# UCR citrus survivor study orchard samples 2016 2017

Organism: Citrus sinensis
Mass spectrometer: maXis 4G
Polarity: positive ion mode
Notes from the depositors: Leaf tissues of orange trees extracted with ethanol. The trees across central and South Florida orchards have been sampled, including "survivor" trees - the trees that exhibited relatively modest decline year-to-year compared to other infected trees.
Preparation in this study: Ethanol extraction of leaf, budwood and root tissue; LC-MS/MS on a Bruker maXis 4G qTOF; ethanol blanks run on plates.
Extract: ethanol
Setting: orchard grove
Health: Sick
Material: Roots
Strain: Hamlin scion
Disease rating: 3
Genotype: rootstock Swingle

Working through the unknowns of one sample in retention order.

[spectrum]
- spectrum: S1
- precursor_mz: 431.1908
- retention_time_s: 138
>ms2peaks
    85.028:11% <C4H5O2+>
    99.043:11% <C5H7O2+>
    105.069:11% <C8H9+>
    121.075:12%
    121.103:10% <C9H13+>
    129.058:25%
    135.050:10%
    145.102:15% <C11H13+>
    147.066:100% <C6H11O4+>
    162.092:9%
    171.050:10% <C4H11O7+>
    180.100:35%
    181.099:19%
    183.101:11% <C10H15O3+>
    193.080:11%
    203.068:16%
    205.164:13%
    207.065:10% <C11H11O4+>
    207.104:12%
    210.210:12%
    219.173:28% <C15H23O+>
    250.139:10%
    251.127:16% <C14H19O4+>
    268.082:19%
    269.080:13%
    309.125:22%
    331.135:12%
    429.212:10%
Tentative composition C20H31O10+. This scan alone may not settle the call.

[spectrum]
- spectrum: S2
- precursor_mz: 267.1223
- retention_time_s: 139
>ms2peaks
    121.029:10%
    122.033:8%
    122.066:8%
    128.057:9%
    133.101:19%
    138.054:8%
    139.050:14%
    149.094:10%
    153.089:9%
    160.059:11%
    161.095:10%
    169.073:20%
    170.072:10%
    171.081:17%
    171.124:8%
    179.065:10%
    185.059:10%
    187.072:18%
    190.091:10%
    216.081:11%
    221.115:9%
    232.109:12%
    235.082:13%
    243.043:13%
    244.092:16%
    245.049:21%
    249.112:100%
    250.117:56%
The ion is C14H19O5+. Much of the strong signal is not assigned to this ion.

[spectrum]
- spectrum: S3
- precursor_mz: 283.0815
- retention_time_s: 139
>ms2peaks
    81.033:9% <C5H5O+>
    97.025:7%
    99.045:4% <C5H7O2+>
    109.028:5% <C6H5O2+>
    121.028:100% <C7H5O2+>
    122.027:6%
    127.039:6% <C6H7O3+>
    128.042:8%
    136.993:4%
    137.036:5%
    139.041:11%
    145.046:8%
    159.123:5%
    181.021:4%
    203.065:4%
    213.062:4%
    215.056:5% <C9H11O6+ (loss of C4H4O)>
    219.944:5%
    222.830:5%
    223.044:4%
    239.051:5%
    251.086:5%
    261.041:5%
    264.084:4%
    265.022:6%
    265.073:11% <C13H13O6+ (loss of H2O)>
    281.073:5%
    283.084:27% <precursor>
Likely formula C13H14O7 ([M+H]+, ion C13H15O7+).

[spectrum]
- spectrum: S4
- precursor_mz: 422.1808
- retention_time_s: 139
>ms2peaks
    97.029:6% <C5H5O2+>
    134.060:32% <C8H8NO+>
    151.021:6%
    176.073:9%
    188.071:31% <C11H10NO2+>
    190.070:6% <C7H12NO5+>
    200.071:6% <C12H10NO2+>
    203.073:7%
    210.091:12% <C14H12NO+>
    212.073:8%
    237.033:6%
    242.116:41% <C15H16NO2+>
    243.127:7%
    249.109:7%
    260.128:42% <C15H18NO3+>
    261.081:7%
    270.077:17%
    295.088:8%
    300.078:13%
    341.044:7%
    377.153:7%
    384.098:9%
    402.121:8%
    402.155:7%
    403.113:7%
    403.130:7%
    420.195:9%
    422.181:100% <precursor>
Tentative composition C21H28NO8+.

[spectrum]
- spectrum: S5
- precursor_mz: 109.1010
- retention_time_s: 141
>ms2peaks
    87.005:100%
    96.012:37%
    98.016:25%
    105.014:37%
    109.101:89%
Tentative composition C8H13+. Possibly formed in the source. Much of the strong signal is not assigned to this ion.

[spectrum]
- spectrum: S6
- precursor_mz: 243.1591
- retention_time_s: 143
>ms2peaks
    81.069:11% <C6H9+>
    93.071:7% <C7H9+>
    95.089:13%
    109.101:9% <C8H13+>
    111.078:7%
    119.090:10%
    121.102:10% <C9H13+>
    135.081:7%
    137.131:8%
    152.076:8%
    159.000:9%
    161.130:15%
    170.078:10%
    177.008:16%
    179.142:37% <C12H19O+ (loss of CH2O2 + H2O)>
    180.149:9%
    189.048:9%
    189.127:14% <C13H17O+ (loss of 3 H2O)>
    200.089:9%
    207.111:14%
    207.137:83% <C13H19O2+ (loss of 2 H2O)>
    208.144:12%
    209.096:20%
    222.081:41%
    225.148:83% <C13H21O3+ (loss of H2O)>
    226.152:13%
    231.051:8%
    231.089:100%
Likely formula C13H22O4 ([M+H]+, ion C13H23O4+).

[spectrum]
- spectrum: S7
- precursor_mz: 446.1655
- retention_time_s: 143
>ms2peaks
    85.028:8% <C4H5O2+>
    87.049:5%
    115.038:9% <C5H7O3+>
    116.029:6%
    127.036:5%
    133.050:15% <C5H9O4+>
    134.060:36% <C8H8NO+>
    135.061:7%
    135.096:6%
    151.109:8%
    152.071:100% <C8H10NO2+>
    153.083:6%
    185.137:5%
    193.773:5%
    237.057:5%
    257.049:4% <C7H13O10+>
    264.121:7%
    269.168:5%
    273.039:5%
    281.114:7%
    283.084:5%
    284.116:6%
    299.112:8% <C14H19O7+>
    335.126:8%
    337.181:5%
    341.138:9%
    405.075:7%
    411.112:6%
Likely formula C19H27NO11 ([M+H]+, ion C19H28NO11+).
Chance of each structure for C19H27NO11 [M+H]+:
- Lucuminamide, NC(=O)C(OC1OC(COC2OCC(O)C(O)C2O)C(O)C(O)C1O)c1ccccc1 0.29
- none of these 0.71

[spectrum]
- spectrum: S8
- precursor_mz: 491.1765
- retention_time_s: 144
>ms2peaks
    85.028:11% <C4H5O2+>
    129.055:18% <C6H9O3+>
    141.058:4%
    147.064:15%
    165.055:11% <C9H9O3+>
    169.095:5%
    183.065:100% <C9H11O4+>
    184.069:10%
    285.131:4%
    311.111:4%
    329.120:9% <C15H21O8+>
    345.074:5%
    345.115:70% <C15H21O9+>
    346.124:16%
    443.160:10%
    444.165:5%
    461.168:6% <C20H29O12+ (loss of CH2O)>
    489.239:4%
    491.181:4% <precursor>
[M+H]+ of C21H30O13; a weak lead is COc1cc(OC2OC(COC3OC(C)C(O)C(O)C3O)C(O)C(O)C2O)cc(O)c1C(C)=O or something close to it.
Chance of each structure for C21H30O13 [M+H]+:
- COc1cc(O)c(C(C)=O)c(OC2OC(COC3OC(C)C(O)C(O)C3O)C(O)C(O)C2O)c1 0.06
- COc1cc(OC2OC(COC3OC(C)C(O)C(O)C3O)C(O)C(O)C2O)cc(O)c1C(C)=O 0.05
- none of these 0.89

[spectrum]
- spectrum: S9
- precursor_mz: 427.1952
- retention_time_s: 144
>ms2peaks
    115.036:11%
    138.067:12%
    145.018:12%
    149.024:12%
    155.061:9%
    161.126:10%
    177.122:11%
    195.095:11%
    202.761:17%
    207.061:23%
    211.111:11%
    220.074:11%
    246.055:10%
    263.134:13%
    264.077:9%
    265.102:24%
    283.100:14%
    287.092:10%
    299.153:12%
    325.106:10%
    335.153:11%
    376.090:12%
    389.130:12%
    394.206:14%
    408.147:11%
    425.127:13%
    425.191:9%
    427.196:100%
The ion is C19H32NaO9+. This ion alone may not settle the call.

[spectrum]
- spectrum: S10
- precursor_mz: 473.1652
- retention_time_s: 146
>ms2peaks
    119.049:4% <C8H7O+>
    137.099:3%
    145.050:6% <C6H9O4+>
    157.099:4%
    161.056:5%
    171.023:3%
    174.041:3%
    175.038:22% <C10H7O3+>
    176.042:5%
    202.087:3%
    203.082:4%
    207.067:100% <C11H11O4+>
    208.067:20%
    223.070:5%
    225.069:8%
    226.081:5%
    267.075:3%
    272.126:5%
    290.141:7%
    313.076:4% <C10H17O11+>
    341.156:3%
    367.191:4%
    369.124:4%
    452.182:7%
    471.195:14%
Likely formula C21H28O12 ([M+H]+, ion C21H29O12+).
Chance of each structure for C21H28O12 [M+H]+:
- COc1cc(C=CC(=O)OCC2OC(OC(C)(C)C(=O)O)C(O)C(O)C2O)cc(OC)c1O 0.20
- none of these 0.80

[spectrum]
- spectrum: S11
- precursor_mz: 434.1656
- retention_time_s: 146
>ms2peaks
    91.053:10%
    105.065:11%
    111.043:13% <C6H7O2+>
    115.056:11% <C9H7+>
    121.066:14% <C8H9O+>
    135.062:10%
    143.087:10%
    151.040:100% <C8H7O3+>
    157.100:11% <C12H13+>
    163.153:12%
    165.124:12%
    167.074:10%
    169.052:28%
    174.032:17%
    177.005:18%
    185.965:21%
    201.168:31%
    203.073:12%
    212.152:10%
    219.170:10%
    220.174:10%
    255.192:14%
    282.106:19%
    292.985:10%
    313.088:58%
    354.964:12%
    384.004:10%
    390.121:11%
Tentative composition C18H28NO11+.

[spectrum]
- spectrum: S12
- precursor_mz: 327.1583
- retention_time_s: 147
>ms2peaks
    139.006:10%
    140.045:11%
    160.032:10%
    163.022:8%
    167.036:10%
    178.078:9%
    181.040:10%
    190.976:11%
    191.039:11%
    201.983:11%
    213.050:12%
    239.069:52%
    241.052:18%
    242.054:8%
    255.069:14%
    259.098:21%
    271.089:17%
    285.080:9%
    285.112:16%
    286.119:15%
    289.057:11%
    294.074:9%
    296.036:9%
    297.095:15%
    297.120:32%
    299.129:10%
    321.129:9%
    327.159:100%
The ion is C20H23O4+.

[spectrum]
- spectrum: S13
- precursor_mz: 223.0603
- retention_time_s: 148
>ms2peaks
    105.034:100% <C7H5O+>
    106.037:10%
    133.083:6%
    141.960:15%
    157.975:6%
    159.968:8%
    162.030:7%
    167.115:8%
    175.017:7%
    177.984:6%
    186.988:7%
    187.075:10%
    190.024:6%
    194.013:8%
    203.030:4%
    204.072:10%
    204.177:10%
    205.050:39% <C11H9O4+ (loss of H2O)>
    206.051:5%
    208.032:7%
    212.058:6%
    223.060:20% <precursor>
Likely formula C11H10O5 ([M+H]+, ion C11H11O5+).
Chance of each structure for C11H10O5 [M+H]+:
- COc1c(C)cc(C(=O)O)c2c1COC2=O 0.14
- Isofraxidin, COc1cc2ccc(=O)oc2c(OC)c1O 0.10
- Convolvulanic acid B, COc1c(C)cc(C(=O)O)c2c1C(=O)OC2 0.04
- none of these 0.72

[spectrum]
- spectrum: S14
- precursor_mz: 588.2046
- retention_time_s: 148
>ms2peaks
    159.120:1%
    167.071:4% <C9H11O3+>
    175.042:1%
    185.044:1%
    219.016:2%
    224.105:6%
    245.062:1%
    298.070:1%
    303.090:1%
    306.070:1% <C7H16NO12+>
    312.113:1%
    315.136:1%
    340.092:1%
    347.094:1%
    348.091:1%
    355.147:1%
    365.106:7%
    366.115:2%
    405.198:2%
    423.202:2%
    426.150:3% <C21H25NNaO7+>
    430.146:1%
    460.126:1% <C22H22NO10+>
    585.135:1%
    585.195:10%
    585.701:4%
    586.197:2%
    588.206:100% <precursor>
Tentative composition C27H35NNaO12+. This ion alone may not settle the call.

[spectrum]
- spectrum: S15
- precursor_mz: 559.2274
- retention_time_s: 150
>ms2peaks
    97.071:3%
    146.062:3%
    147.045:9% <C9H7O2+>
    148.075:7% <C9H10NO+>
    160.076:25% <C10H10NO+>
    161.079:3%
    167.069:4%
    175.005:4%
    175.038:13% <C10H7O3+>
    176.042:4%
    181.093:5%
    190.091:3%
    191.117:11% <C11H15N2O+>
    192.117:3%
    207.065:85% <C11H11O4+>
    208.069:8%
    213.087:3%
    234.987:3%
    243.058:3%
    324.121:5% <C19H18NO4+>
    325.121:4% <C11H21N2O9+>
    338.145:3%
    351.105:6%
    366.143:7%
    367.148:3%
    376.149:3%
    539.182:4%
    559.228:100% <precursor>
Likely formula C28H34N2O10 ([M+H]+, ion C28H35N2O10+).
Chance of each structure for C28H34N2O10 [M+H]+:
- CNCCc1c[nH]c2ccc(OC3OC(COC(=O)C=Cc4cc(OC)c(O)c(OC)c4)C(O)C(O)C3O)cc12 (in silico) 0.16
- none of these 0.84

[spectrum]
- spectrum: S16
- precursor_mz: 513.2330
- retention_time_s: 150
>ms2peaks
    119.083:4%
    120.082:6%
    127.041:4%
    133.100:5%
    145.104:5%
    161.099:8%
    173.132:6% <C13H17+>
    183.117:4% <C14H15+>
    187.112:6% <C13H15O+>
    189.089:6%
    201.131:6%
    203.073:5%
    203.104:6%
    204.141:6%
    205.124:6%
    206.082:9%
    211.110:6%
    218.085:4%
    219.140:4% <C14H19O2+>
    229.123:16% <C15H17O2+>
    247.095:4% <C14H15O4+>
    247.133:100% <C15H19O3+>
    248.136:14%
    265.143:18% <C15H21O4+>
    409.184:28% <C21H29O8+>
    410.189:10%
    511.189:5%
    511.222:8%
Tentative composition C25H37O11+. This scan alone may not settle the call.

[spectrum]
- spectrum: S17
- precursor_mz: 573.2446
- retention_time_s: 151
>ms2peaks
    145.050:3% <C6H9O4+>
    146.060:4% <C9H8NO+>
    147.043:4% <C9H7O2+>
    160.076:12% <C10H10NO+>
    175.038:14% <C10H7O3+>
    193.223:2%
    205.090:5%
    205.133:8% <C12H17N2O+>
    207.067:18% <C11H11O4+>
    219.064:8% <C12H11O4+>
    223.094:9% <C7H15N2O6+>
    224.106:2% <C15H14NO+>
    227.113:3% <C8H19O7+>
    238.087:3% <C15H12NO2+>
    259.096:5% <C15H15O4+>
    271.100:3%
    303.117:3%
    308.098:3% <C11H18NO9+>
    320.051:6%
    322.078:3% <C11H16NO10+>
    366.135:5% <C21H20NO5+>
    369.123:3%
    418.139:3%
    425.144:4% <C20H25O10+>
    555.231:2% <C29H35N2O9+ (loss of H2O)>
    570.144:3%
    571.283:3%
    573.245:100% <precursor>
Tentative composition C29H37N2O10+. This scan alone may not settle the call.

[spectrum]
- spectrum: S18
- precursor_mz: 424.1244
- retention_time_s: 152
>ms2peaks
    85.028:4% <C4H5O2+>
    176.071:100% <C10H10NO2+>
    177.075:9%
    191.034:13% <C10H7O4+>
    242.117:4% <C15H16NO2+>
    245.080:3%
    424.122:9% <precursor>
Likely formula C19H21NO10 ([M+H]+, ion C19H22NO10+).
Chance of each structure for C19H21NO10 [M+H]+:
- Cn1c(=O)cc(OC2OC(COC(=O)CC(=O)O)C(O)C(O)C2O)c2ccccc21 (in silico) 0.14
- none of these 0.86

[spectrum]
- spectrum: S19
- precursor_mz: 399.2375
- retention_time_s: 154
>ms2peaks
    85.028:20% <C4H5O2+>
    95.082:13%
    97.066:11% <C6H9O+>
    102.914:16%
    107.087:17% <C8H11+>
    109.066:12% <C7H9O+>
    111.108:10%
    119.084:24% <C9H11+>
    121.102:18% <C9H13+>
    123.118:23% <C9H15+>
    125.095:11% <C8H13O+>
    135.121:23%
    145.099:40%
    146.109:12%
    149.132:14% <C11H17+>
    159.116:32% <C12H15+>
    161.131:17% <C12H17+>
    163.117:28%
    175.144:11%
    185.114:42%
    189.098:12%
    191.147:10%
    191.177:17%
    201.162:64%
    219.176:100% <C15H23O+>
    220.175:23%
    237.186:12% <C15H25O2+>
    297.097:11%
Likely formula C21H34O7 ([M+H]+, ion C21H35O7+).
Chance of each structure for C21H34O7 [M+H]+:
- CC1=CC2C(CC1OC1OC(CO)C(O)C(O)C1O)C(C)CC(=O)C2C(C)C 0.11
- none of these 0.89
